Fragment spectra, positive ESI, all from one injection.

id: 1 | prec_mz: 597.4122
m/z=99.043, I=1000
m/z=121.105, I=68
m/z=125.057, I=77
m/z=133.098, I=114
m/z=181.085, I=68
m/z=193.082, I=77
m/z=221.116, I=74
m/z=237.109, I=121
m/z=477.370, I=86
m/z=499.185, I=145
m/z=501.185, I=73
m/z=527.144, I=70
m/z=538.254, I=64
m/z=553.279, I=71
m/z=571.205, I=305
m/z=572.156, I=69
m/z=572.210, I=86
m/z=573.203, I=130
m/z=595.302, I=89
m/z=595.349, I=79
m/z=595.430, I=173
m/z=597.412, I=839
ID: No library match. No formula scored well. By mass alone: 133.098 C5H13N2O2+. Observed at 449 s.

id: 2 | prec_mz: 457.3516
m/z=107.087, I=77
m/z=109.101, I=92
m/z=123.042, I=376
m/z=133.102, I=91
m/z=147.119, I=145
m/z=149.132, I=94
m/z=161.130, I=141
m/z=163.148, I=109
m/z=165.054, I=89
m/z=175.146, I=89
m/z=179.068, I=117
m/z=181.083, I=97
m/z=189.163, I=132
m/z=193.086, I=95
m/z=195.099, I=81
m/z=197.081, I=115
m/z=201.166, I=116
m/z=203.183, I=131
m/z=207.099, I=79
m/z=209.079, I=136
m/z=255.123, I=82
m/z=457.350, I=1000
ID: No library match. No formula scored well. By mass alone: 147.119 C11H15+, 133.102 C10H13+, 109.101 C8H13+, 107.087 C8H11+. Observed at 477 s.

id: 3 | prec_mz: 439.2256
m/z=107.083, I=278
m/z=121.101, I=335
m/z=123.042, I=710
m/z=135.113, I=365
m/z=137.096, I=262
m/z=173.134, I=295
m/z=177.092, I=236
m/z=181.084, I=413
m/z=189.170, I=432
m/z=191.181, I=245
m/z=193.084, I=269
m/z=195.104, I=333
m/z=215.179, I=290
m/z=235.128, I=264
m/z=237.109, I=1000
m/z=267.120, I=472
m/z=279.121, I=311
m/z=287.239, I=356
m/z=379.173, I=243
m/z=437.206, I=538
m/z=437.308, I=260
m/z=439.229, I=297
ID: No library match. No formula scored well. By mass alone: 173.134 C13H17+, 135.113 C5H15N2O2+. Observed at 526 s.

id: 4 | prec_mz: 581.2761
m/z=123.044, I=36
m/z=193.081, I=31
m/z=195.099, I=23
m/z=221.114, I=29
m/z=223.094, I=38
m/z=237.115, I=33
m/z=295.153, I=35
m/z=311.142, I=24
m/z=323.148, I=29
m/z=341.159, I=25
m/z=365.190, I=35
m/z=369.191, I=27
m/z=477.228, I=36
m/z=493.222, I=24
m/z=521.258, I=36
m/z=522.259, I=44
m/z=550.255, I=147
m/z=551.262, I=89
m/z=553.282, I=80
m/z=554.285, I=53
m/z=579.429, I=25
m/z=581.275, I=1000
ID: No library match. No formula scored well. Mass differences fit CO to 553.282, C2H4O2 to 521.258. Observed at 505 s.

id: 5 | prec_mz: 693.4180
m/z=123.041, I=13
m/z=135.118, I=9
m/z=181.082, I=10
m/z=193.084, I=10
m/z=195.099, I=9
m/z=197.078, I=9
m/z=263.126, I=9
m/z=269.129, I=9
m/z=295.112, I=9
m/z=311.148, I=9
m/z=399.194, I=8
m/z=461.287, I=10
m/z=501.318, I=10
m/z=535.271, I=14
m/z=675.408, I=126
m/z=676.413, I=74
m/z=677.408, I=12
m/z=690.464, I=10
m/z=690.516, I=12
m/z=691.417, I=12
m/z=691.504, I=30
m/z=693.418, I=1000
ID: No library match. Candidate ion formulas, none certain: C33H61N2O13+ (71% of fragment height). Mass differences fit H2O to 675.408. By mass alone: 135.118 C10H15+. Observed at 496 s.

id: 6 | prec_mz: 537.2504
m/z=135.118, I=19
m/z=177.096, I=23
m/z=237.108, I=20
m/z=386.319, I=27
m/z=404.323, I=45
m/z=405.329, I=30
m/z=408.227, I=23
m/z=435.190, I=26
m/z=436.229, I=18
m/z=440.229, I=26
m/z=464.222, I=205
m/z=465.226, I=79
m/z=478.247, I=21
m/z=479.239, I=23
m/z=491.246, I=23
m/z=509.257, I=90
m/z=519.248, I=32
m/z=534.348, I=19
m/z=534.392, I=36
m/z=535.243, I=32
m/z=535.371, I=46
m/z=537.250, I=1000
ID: Best ion formula, uncertain: C32H33N4O4+. A better scan would help confirm this. Observed at 451 s.

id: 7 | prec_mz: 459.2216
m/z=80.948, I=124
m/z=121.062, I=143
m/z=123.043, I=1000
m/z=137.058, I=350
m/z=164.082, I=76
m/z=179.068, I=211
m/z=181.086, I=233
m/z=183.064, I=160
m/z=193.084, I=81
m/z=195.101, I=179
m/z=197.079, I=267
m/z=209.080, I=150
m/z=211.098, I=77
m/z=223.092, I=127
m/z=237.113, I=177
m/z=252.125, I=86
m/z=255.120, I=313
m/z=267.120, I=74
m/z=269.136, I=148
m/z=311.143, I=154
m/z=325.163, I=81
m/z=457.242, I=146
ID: Reads as magnesium adduct ion (MgC16H38N3O8Cl+). Observed at 625 s.

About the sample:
Study organism: Rhinoceros
Acquired on: maXis
Preparation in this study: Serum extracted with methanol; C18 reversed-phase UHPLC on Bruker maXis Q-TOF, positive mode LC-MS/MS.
Extract: methanol
Material: serum
Data set: SD Zoo - Rhino serum - 2020
